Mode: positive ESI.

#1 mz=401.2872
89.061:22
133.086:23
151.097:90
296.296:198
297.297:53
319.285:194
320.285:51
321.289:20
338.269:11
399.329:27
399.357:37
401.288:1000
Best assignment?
Ion formula C20H42NaO6+; adduct and structure open. Another ion of the same compound would help confirm this. Observed at 356 s.

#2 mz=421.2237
177.112:48 "C8H17O4+"
341.268:1000 "C18H38NaO4+ (SO3 lost)"
342.272:168
421.222:149 "precursor"
Best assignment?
[M+Na]+ of C18H38O7S; probably 2-[2-(2-dodecoxyethoxy)ethoxy]ethyl hydrogen sulfate, CCCCCCCCCCCCOCCOCCOCCOS(=O)(=O)O or a near isomer. Observed at 358 s.
Possible structures for C18H38O7S [M+Na]+ (probability): 72% 2-[2-(2-dodecoxyethoxy)ethoxy]ethyl hydrogen sulfate, CCCCCCCCCCCCOCCOCCOCCOS(=O)(=O)O; 28% none of these

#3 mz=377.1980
89.063:194
107.084:140
131.076:158
159.070:113
177.103:104
187.146:138
193.125:106 "C9H21O2S+ (C7H13NaO4 lost)"
221.137:178
229.222:104
237.267:104
239.149:343 "C10H23O6+ (C6H11NaS lost)"
246.043:115
247.161:183
297.238:1000 "C16H34NaO3+ (SO3 lost)"
298.244:224
301.218:111
335.287:115
375.240:144
Best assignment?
Likely formula C16H34O6S ([M+Na]+, ion C16H34NaO6S+). A better scan would help confirm this. Observed at 355 s.
Possible structures for C16H34O6S [M+Na]+ (probability): 33% 2-(2-dodecoxyethoxy)ethyl hydrogen sulfate, CCCCCCCCCCCCOCCOCCOS(=O)(=O)O; 67% none of these

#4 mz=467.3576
89.060:198 "C4H9O2+"
133.087:234
141.161:54
177.113:290
221.141:90
229.224:155
240.161:46
273.250:111
283.170:57
327.206:243
329.213:50
385.220:46
385.297:1000 "C22H41O5+ (C2H10O3 lost)"
386.299:408
387.295:90
447.276:46
465.337:47
467.359:441 "precursor"
What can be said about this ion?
Likely formula C24H50O8 ([M+H]+, ion C24H51O8+). A better scan would help confirm this. Observed at 358 s.
Possible structures for C24H50O8 [M+H]+ (probability): 15% CCCCCCCCCCOCCOCCOCCOCCOCCOCCOCCO; 4% OCCOCCOCCOCCCCCCCCCCCCOCCOCCOCCO; 4% CCCCCCCCCCC(O)COCCOCCOCCOCCOCCOCCO; 3% CC(C)CCCCCCCOCCOCCOCCOCCOCCOCCOCCO; 3% OCCCCCCCCCCCCOCCOCCOCCOCCOCCOCCO; 71% none of these

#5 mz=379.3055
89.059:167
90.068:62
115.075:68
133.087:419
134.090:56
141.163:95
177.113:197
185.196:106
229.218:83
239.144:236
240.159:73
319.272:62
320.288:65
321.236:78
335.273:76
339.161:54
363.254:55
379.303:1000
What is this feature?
Ion formula C20H43O6+; adduct and structure open. A better scan would help confirm this. Observed at 358 s.

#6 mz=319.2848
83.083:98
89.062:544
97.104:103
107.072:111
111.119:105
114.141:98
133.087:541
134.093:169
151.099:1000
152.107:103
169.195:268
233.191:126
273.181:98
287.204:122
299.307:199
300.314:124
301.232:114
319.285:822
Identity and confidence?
Likely formula C18H38O4 ([M+H]+, ion C18H39O4+). Some main peaks are unassigned, so the spectrum may be mixed. Observed at 358 s.

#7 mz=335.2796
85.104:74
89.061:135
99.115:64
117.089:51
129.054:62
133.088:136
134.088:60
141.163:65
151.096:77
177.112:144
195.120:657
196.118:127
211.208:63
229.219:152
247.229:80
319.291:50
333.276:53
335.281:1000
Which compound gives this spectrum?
Likely formula C18H38O5 ([M+H]+, ion C18H39O5+). Observed at 357 s.

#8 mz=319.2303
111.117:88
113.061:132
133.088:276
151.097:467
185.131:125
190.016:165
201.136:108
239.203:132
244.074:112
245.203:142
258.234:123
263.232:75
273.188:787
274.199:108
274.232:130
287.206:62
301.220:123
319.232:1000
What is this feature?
Losses from the precursor: H2O to 301.220, C2H6O to 273.188. By mass alone: 113.061 C6H9O2+, 111.117 C8H15+. No formula scored well. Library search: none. Observed at 357 s.

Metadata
Species: Homo sapiens
MS platform: maXis
Preparation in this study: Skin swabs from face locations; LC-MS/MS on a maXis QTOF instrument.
Treatment: Colgate facial cleanser
Material: facial skin swab
Time: day 14, 4 hours after use
Dataset: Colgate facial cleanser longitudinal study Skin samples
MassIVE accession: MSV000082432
